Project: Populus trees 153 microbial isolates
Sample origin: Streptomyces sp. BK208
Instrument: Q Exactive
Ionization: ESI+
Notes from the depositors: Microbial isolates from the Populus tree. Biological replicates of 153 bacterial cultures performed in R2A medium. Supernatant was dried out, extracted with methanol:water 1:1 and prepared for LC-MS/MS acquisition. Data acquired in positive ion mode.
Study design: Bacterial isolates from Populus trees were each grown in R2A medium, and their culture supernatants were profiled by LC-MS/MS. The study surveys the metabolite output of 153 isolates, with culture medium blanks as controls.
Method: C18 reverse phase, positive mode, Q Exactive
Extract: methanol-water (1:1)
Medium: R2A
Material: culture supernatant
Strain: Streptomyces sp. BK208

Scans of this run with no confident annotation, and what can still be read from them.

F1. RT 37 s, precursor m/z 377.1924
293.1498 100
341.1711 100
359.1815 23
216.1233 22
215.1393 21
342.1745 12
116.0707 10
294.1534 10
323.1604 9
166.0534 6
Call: Likely formula C16H28N2O8 ([M+H]+, ion C16H29N2O8+). Class: Carboxylic acids and derivatives.
Assigned peaks: 359.1815 C16H27N2O7+ loss of H2O | 341.1711 C16H25N2O6+ loss of 2 H2O | 323.1604 C16H23N2O5+ loss of 3 H2O | 293.1498 C15H21N2O4+ loss of CH8O4 | 216.1233 C10H18NO4+ | 215.1393 C10H19N2O3+ | 116.0707 C5H10NO2+
Chance of each structure for C16H28N2O8 [M+H]+: 0.12 CC(C)C(NCC(=O)C(O)C(O)C(O)CO)C(=O)N1CCCC1C(=O)O (in silico) | 0.88 none of these

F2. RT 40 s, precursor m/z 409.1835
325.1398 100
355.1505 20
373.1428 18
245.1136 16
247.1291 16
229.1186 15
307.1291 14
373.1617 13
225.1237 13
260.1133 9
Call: Tentative composition C16H29N2O10+. This scan alone may not settle the call.
Assigned peaks: 373.1617 C16H25N2O8+ loss of 2 H2O | 355.1505 C16H23N2O7+ loss of 3 H2O | 325.1398 C15H21N2O6+ loss of CH8O4 | 307.1291 C15H19N2O5+ | 260.1133 C11H18NO6+ | 247.1291 C10H19N2O5+ | 245.1136 C10H17N2O5+ | 229.1186 C10H17N2O4+ | 225.1237 C11H17N2O3+

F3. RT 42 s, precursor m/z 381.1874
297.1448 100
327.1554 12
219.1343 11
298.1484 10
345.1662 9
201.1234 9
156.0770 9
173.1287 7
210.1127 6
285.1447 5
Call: Likely formula C15H28N2O9 ([M+H]+, ion C15H29N2O9+).
Assigned peaks: 345.1662 C15H25N2O7+ loss of 2 H2O | 327.1554 C15H23N2O6+ loss of 3 H2O | 297.1448 C14H21N2O5+ loss of CH8O4 | 285.1447 C13H21N2O5+ loss of C2H8O4 | 219.1343 C9H19N2O4+ | 201.1234 C9H17N2O3+ | 173.1287 C8H17N2O2+

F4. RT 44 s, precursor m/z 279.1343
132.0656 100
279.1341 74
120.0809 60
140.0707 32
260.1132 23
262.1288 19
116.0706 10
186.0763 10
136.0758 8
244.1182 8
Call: [M+H]+ of C14H18N2O4; a weak lead is NC(Cc1ccccc1)C(=O)N1CC(O)CC1C(=O)O or something close to it.
Assigned peaks: 279.1341 precursor | 186.0763 C8H12NO4+ loss of C6H7N | 140.0707 C7H10NO2+ | 136.0758 C8H10NO+ | 132.0656 C5H10NO3+ | 120.0809 C8H10N+ | 116.0706 C5H10NO2+
Chance of each structure for C14H18N2O4 [M+H]+: 0.68 NC(Cc1ccccc1)C(=O)N1CC(O)CC1C(=O)O | 0.32 none of these

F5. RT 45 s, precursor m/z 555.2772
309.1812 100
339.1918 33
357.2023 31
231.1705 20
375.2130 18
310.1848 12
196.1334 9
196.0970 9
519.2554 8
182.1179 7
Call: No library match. No confident formula. Losses from the precursor: C6H12O6 to 375.2130, C12H20O10 to 231.1705.

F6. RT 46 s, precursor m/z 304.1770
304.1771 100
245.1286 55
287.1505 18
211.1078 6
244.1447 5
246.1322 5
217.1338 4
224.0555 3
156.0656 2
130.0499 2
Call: [M+H]+ of C15H21N5O2; a weak lead is N=C(N)NCCCC1NC(=O)C(Cc2ccccc2)NC1=O or something close to it. Class: Carboxylic acids and derivatives.
Assigned peaks: 304.1771 precursor | 287.1505 C15H19N4O2+ loss of NH3 | 245.1286 C14H17N2O2+ loss of CH5N3 | 244.1447 C14H18N3O+ loss of CH4N2O | 217.1338 C13H17N2O+ loss of C2H5N3O
Chance of each structure for C15H21N5O2 [M+H]+: 0.62 N=C(N)NCCCC1NC(=O)C(Cc2ccccc2)NC1=O | 0.38 none of these

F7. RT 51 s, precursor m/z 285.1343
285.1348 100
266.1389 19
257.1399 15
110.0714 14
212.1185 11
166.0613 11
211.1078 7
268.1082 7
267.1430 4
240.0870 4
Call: Tentative composition C15H17N4O2+.
Assigned peaks: 285.1348 precursor | 268.1082 C15H14N3O2+ loss of NH3 | 257.1399 C14H17N4O+ loss of CO | 212.1185 C13H14N3+ loss of C2H3NO2 | 166.0613 C7H8N3O2+ | 110.0714 C5H8N3+
Chance of each structure for C15H16N4O2 [M+H]+: 0.34 CYCLO(-HIS-PHE), O=C1NC(Cc2cnc[nH]2)C(=O)NC1Cc1ccccc1 | 0.66 none of these

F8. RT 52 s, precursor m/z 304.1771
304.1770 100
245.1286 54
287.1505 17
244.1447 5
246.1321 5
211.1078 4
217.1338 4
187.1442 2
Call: [M+H]+ of C15H21N5O2; a weak lead is N=C(N)NCCCC1NC(=O)C(Cc2ccccc2)NC1=O or something close to it. Class: Carboxylic acids and derivatives.
Assigned peaks: 304.1770 precursor | 287.1505 C15H19N4O2+ loss of NH3 | 245.1286 C14H17N2O2+ loss of CH5N3 | 244.1447 C14H18N3O+ loss of CH4N2O | 217.1338 C13H17N2O+ loss of C2H5N3O
Chance of each structure for C15H21N5O2 [M+H]+: 0.65 N=C(N)NCCCC1NC(=O)C(Cc2ccccc2)NC1=O | 0.35 none of these

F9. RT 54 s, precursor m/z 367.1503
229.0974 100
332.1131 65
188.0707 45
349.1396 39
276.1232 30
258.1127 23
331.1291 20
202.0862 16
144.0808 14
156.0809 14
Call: Likely 1-beta-D-Glucopyranosyl-L-tryptophan, NC(Cc1cn(C2OC(CO)C(O)C(O)C2O)c2ccccc12)C(=O)O or a close isomer (C17H22N2O7, [M+H]+).
Assigned peaks: 349.1396 C17H21N2O6+ loss of H2O | 332.1131 C17H18NO6+ loss of H2O + NH3 | 331.1291 C17H19N2O5+ loss of 2 H2O | 276.1232 C15H18NO4+ loss of C2H5NO3 | 258.1127 C15H16NO3+ | 229.0974 C13H13N2O2+ | 202.0862 C12H12NO2+ | 188.0707 C11H10NO2+ | 156.0809 C11H10N+ | 144.0808 C10H10N+
Chance of each structure for C17H22N2O7 [M+H]+: 0.30 Tryptophan 2-C-mannoside, NC(Cc1c(C2OC(CO)C(O)C(O)C2O)[nH]c2ccccc12)C(=O)O | 0.22 1-beta-D-Glucopyranosyl-L-tryptophan, NC(Cc1cn(C2OC(CO)C(O)C(O)C2O)c2ccccc12)C(=O)O | 0.03 O=C(O)C1Cc2c([nH]c3ccccc23)C(C(O)C(O)C(O)C(O)CO)N1 | 0.45 none of these

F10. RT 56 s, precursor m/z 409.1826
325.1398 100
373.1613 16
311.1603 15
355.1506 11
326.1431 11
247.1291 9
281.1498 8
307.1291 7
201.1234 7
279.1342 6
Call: Likely formula C16H28N2O10 ([M+H]+, ion C16H29N2O10+).
Assigned peaks: 373.1613 C16H25N2O8+ loss of 2 H2O | 355.1506 C16H23N2O7+ loss of 3 H2O | 325.1398 C15H21N2O6+ loss of CH8O4 | 311.1603 C15H23N2O5+ loss of CH6O5 | 307.1291 C15H19N2O5+ | 281.1498 C14H21N2O4+ | 279.1342 C14H19N2O4+ | 247.1291 C10H19N2O5+ | 201.1234 C9H17N2O3+

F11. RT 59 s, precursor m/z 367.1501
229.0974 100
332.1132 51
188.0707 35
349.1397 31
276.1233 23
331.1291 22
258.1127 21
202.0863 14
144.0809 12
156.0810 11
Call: Likely 1-beta-D-Glucopyranosyl-L-tryptophan, NC(Cc1cn(C2OC(CO)C(O)C(O)C2O)c2ccccc12)C(=O)O or a close isomer (C17H22N2O7, [M+H]+).
Assigned peaks: 349.1397 C17H21N2O6+ loss of H2O | 332.1132 C17H18NO6+ loss of H2O + NH3 | 331.1291 C17H19N2O5+ loss of 2 H2O | 276.1233 C15H18NO4+ loss of C2H5NO3 | 258.1127 C15H16NO3+ | 229.0974 C13H13N2O2+ | 202.0863 C12H12NO2+ | 188.0707 C11H10NO2+ | 156.0810 C11H10N+ | 144.0809 C10H10N+
Chance of each structure for C17H22N2O7 [M+H]+: 0.30 Tryptophan 2-C-mannoside, NC(Cc1c(C2OC(CO)C(O)C(O)C2O)[nH]c2ccccc12)C(=O)O | 0.22 1-beta-D-Glucopyranosyl-L-tryptophan, NC(Cc1cn(C2OC(CO)C(O)C(O)C2O)c2ccccc12)C(=O)O | 0.03 O=C(O)C1Cc2c([nH]c3ccccc23)C(C(O)C(O)C(O)C(O)CO)N1 | 0.45 none of these

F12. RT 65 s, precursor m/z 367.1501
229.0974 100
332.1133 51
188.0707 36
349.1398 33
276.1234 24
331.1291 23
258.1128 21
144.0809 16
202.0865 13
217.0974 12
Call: Likely 1-beta-D-Glucopyranosyl-L-tryptophan, NC(Cc1cn(C2OC(CO)C(O)C(O)C2O)c2ccccc12)C(=O)O or a close isomer (C17H22N2O7, [M+H]+).
Assigned peaks: 349.1398 C17H21N2O6+ loss of H2O | 332.1133 C17H18NO6+ loss of H2O + NH3 | 331.1291 C17H19N2O5+ loss of 2 H2O | 276.1234 C15H18NO4+ loss of C2H5NO3 | 258.1128 C15H16NO3+ | 229.0974 C13H13N2O2+ | 217.0974 C12H13N2O2+ | 202.0865 C12H12NO2+ | 188.0707 C11H10NO2+ | 144.0809 C10H10N+
Chance of each structure for C17H22N2O7 [M+H]+: 0.30 Tryptophan 2-C-mannoside, NC(Cc1c(C2OC(CO)C(O)C(O)C2O)[nH]c2ccccc12)C(=O)O | 0.22 1-beta-D-Glucopyranosyl-L-tryptophan, NC(Cc1cn(C2OC(CO)C(O)C(O)C2O)c2ccccc12)C(=O)O | 0.03 O=C(O)C1Cc2c([nH]c3ccccc23)C(C(O)C(O)C(O)C(O)CO)N1 | 0.45 none of these

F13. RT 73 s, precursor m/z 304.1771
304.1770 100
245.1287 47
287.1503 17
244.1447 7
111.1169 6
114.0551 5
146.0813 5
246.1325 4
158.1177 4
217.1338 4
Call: [M+H]+ of C15H21N5O2; a weak lead is N=C(N)NCCCC1NC(=O)C(Cc2ccccc2)NC1=O or something close to it. Class: Carboxylic acids and derivatives.
Assigned peaks: 304.1770 precursor | 287.1503 C15H19N4O2+ loss of NH3 | 245.1287 C14H17N2O2+ loss of CH5N3 | 244.1447 C14H18N3O+ loss of CH4N2O | 217.1338 C13H17N2O+ loss of C2H5N3O | 158.1177 C8H16NO2+ | 114.0551 C5H8NO2+ | 111.1169 C8H15+
Chance of each structure for C15H21N5O2 [M+H]+: 0.64 N=C(N)NCCCC1NC(=O)C(Cc2ccccc2)NC1=O | 0.36 none of these

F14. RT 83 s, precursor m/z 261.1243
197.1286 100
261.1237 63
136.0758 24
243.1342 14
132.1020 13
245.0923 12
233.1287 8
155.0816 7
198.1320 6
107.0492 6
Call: Composition C14H17N2O3+; not identified further.

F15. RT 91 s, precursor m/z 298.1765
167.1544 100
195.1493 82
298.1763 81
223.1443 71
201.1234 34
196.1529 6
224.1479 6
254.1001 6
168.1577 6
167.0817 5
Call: Tentative composition C14H24N3O4+.
Assigned peaks: 298.1763 precursor | 223.1443 C12H19N2O2+ loss of C2H5NO2 | 201.1234 C9H17N2O3+ loss of C5H7NO | 195.1493 C11H19N2O+ | 167.1544 C10H19N2+ | 167.0817 C8H11N2O2+

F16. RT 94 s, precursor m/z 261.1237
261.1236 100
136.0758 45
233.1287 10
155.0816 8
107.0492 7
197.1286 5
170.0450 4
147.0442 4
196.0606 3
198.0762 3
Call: Likely cyclo(tyrosyl-prolyl), O=C1NC(Cc2ccc(O)cc2)C(=O)N2CCCC12 or a close isomer (C14H16N2O3, [M+H]+). Class: Carboxylic acids and derivatives.
Assigned peaks: 261.1236 precursor | 233.1287 C13H17N2O2+ loss of CO | 155.0816 C7H11N2O2+ | 147.0442 C9H7O2+ | 136.0758 C8H10NO+ | 107.0492 C7H7O+
Chance of each structure for C14H16N2O3 [M+H]+: 0.79 cyclo(tyrosyl-prolyl), O=C1NC(Cc2ccc(O)cc2)C(=O)N2CCCC12 | 0.21 none of these

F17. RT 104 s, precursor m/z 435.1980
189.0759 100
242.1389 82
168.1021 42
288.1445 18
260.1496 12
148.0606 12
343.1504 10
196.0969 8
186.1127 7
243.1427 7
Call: Likely formula C18H30N2O10 ([M+H]+, ion C18H31N2O10+).
Assigned peaks: 343.1504 C15H23N2O7+ loss of C3H8O3 | 288.1445 C13H22NO6+ | 260.1496 C12H22NO5+ | 242.1389 C12H20NO4+ | 196.0969 C10H14NO3+ | 189.0759 C8H13O5+ | 186.1127 C9H16NO3+ | 168.1021 C9H14NO2+ | 148.0606 C5H10NO4+

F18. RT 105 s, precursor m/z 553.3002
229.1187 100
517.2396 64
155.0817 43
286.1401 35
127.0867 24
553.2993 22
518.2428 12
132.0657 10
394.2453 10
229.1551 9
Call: Likely formula C25H40N6O8 ([M+H]+, ion C25H41N6O8+). Class: Polypeptides.
Assigned peaks: 553.2993 precursor | 286.1401 C12H20N3O5+ | 229.1551 C11H21N2O3+ | 229.1187 C10H17N2O4+ | 155.0817 C7H11N2O2+ | 132.0657 C5H10NO3+ | 127.0867 C6H11N2O+

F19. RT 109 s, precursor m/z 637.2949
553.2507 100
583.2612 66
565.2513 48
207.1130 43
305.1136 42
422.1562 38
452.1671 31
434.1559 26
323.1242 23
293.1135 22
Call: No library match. No confident formula.

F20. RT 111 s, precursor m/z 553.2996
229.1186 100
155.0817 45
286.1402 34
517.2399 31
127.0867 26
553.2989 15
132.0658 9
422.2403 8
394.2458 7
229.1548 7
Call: Likely formula C25H40N6O8 ([M+H]+, ion C25H41N6O8+). Class: Polypeptides.
Assigned peaks: 553.2989 precursor | 422.2403 C20H32N5O5+ | 394.2458 C19H32N5O4+ | 286.1402 C12H20N3O5+ | 229.1548 C11H21N2O3+ | 229.1186 C10H17N2O4+ | 155.0817 C7H11N2O2+ | 132.0658 C5H10NO3+ | 127.0867 C6H11N2O+

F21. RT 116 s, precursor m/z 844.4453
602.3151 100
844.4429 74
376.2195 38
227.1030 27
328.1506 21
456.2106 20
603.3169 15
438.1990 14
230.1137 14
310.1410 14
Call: Tentative composition C36H62N9O14+.
Assigned peaks: 844.4429 precursor | 230.1137 C9H16N3O4+ | 227.1030 C10H15N2O4+

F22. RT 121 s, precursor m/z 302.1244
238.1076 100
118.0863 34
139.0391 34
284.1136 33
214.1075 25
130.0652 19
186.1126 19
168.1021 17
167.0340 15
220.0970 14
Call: Likely formula C13H19NO7 ([M+H]+, ion C13H20NO7+).
Assigned peaks: 284.1136 C13H18NO6+ loss of H2O | 238.1076 C12H16NO4+ loss of CH2O2 + H2O | 220.0970 C12H14NO3+ loss of CH6O4 | 214.1075 C10H16NO4+ loss of C3H4O3 | 186.1126 C9H16NO3+ | 168.1021 C9H14NO2+ | 167.0340 C8H7O4+ | 139.0391 C7H7O3+ | 130.0652 C9H8N+ | 118.0863 C5H12NO2+

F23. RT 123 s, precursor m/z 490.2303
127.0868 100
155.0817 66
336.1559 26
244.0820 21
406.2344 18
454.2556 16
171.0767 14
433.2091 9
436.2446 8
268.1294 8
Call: Likely formula C23H31N5O7 ([M+H]+, ion C23H32N5O7+). This scan alone may not settle the call.
Assigned peaks: 433.2091 C21H29N4O6+ loss of C2H3NO | 406.2344 C21H32N3O5+ loss of C2N2O2 | 336.1559 C16H22N3O5+ | 268.1294 C12H18N3O4+ | 244.0820 C10H14NO6+ | 171.0767 C7H11N2O3+ | 155.0817 C7H11N2O2+ | 127.0868 C6H11N2O+

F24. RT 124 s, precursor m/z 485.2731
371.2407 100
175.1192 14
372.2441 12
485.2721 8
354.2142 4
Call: Tentative composition C21H37N6O7+.
Assigned peaks: 485.2721 precursor | 371.2407 C16H31N6O4+ | 354.2142 C16H28N5O4+ | 175.1192 C6H15N4O2+

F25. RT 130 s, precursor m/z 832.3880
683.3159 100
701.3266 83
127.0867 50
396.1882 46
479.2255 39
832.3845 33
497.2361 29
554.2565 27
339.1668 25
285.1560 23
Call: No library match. No confident formula. Small ions: 127.0867 C6H11N2O+.

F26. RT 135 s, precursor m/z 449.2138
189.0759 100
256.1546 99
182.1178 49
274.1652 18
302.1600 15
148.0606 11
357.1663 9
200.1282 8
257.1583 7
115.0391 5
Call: Tentative composition C19H33N2O10+.
Assigned peaks: 357.1663 C16H25N2O7+ loss of C3H8O3 | 302.1600 C14H24NO6+ | 274.1652 C13H24NO5+ | 256.1546 C13H22NO4+ | 200.1282 C10H18NO3+ | 189.0759 C8H13O5+ | 182.1178 C10H16NO2+ | 148.0606 C5H10NO4+ | 115.0391 C5H7O3+

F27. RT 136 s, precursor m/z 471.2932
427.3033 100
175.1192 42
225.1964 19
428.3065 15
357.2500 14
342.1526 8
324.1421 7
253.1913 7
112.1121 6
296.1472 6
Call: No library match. No confident formula. Losses from the precursor: CO2 to 427.3033. Small ions: 112.1121 C7H14N+.

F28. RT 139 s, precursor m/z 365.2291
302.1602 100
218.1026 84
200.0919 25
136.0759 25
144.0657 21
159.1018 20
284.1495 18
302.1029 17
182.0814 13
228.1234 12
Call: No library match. Candidate ion formulas, none certain: C16H33N2O7+ 0.11. Small ions: 159.1018 C8H15O3+, 144.0657 C6H10NO3+, 136.0759 C8H10NO+. Possible markers: 136.0759 (tyrosine immonium).

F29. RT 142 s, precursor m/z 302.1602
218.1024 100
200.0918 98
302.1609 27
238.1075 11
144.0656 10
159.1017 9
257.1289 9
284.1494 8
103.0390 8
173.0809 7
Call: Tentative composition C14H24NO6+. This scan alone may not settle the call.
Assigned peaks: 302.1609 precursor | 284.1494 C14H22NO5+ loss of H2O | 238.1075 C12H16NO4+ loss of C2H8O2 | 218.1024 C9H16NO5+ loss of C5H8O | 200.0918 C9H14NO4+ | 173.0809 C8H13O4+ | 159.1017 C8H15O3+ | 144.0656 C6H10NO3+ | 103.0390 C4H7O3+

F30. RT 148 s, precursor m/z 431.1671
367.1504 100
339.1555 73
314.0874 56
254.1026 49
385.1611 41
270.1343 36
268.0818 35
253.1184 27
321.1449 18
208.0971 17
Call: Tentative composition C18H27N2O10+.
Assigned peaks: 385.1611 C17H25N2O8+ loss of CH2O2 | 367.1504 C17H23N2O7+ loss of CH2O2 + H2O | 339.1555 C16H23N2O6+ loss of C2H4O4 | 321.1449 C16H21N2O5+ | 314.0874 C13H16NO8+ | 270.1343 C13H20NO5+ | 268.0818 C12H14NO6+ | 254.1026 C12H16NO5+ | 253.1184 C12H17N2O4+ | 208.0971 C11H14NO3+
